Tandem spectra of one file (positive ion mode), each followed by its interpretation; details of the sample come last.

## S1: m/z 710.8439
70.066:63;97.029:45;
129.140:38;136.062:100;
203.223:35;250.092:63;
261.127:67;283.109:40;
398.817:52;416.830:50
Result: Low-mass fragments fit 136.062 C5H6N5+, 97.029 C5H5O2+, 70.066 C4H8N+. No confident formula. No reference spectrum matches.

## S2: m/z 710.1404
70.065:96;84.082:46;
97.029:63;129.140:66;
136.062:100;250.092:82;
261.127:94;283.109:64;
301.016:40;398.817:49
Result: Low-mass fragments fit 97.029 C5H5O2+, 70.065 C4H8N+. No confident formula. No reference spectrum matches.

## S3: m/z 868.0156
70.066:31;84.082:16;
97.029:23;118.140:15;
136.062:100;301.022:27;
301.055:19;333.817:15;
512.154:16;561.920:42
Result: Low-mass fragments fit 97.029 C5H5O2+, 70.066 C4H8N+. No confident formula. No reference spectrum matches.

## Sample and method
Organism listed for the study: Rattus norvegicus
Instrument: Thermo Q Exactive HF-X Orbitrap
Sample metadata: method: positive ion mode, reversed phase HSS T3; material: Rat H9C2 cell line; chromatography: Reversed phase; ACQUITY UPLC HSS T3 (100 x 2.1mm,1.8um)
Data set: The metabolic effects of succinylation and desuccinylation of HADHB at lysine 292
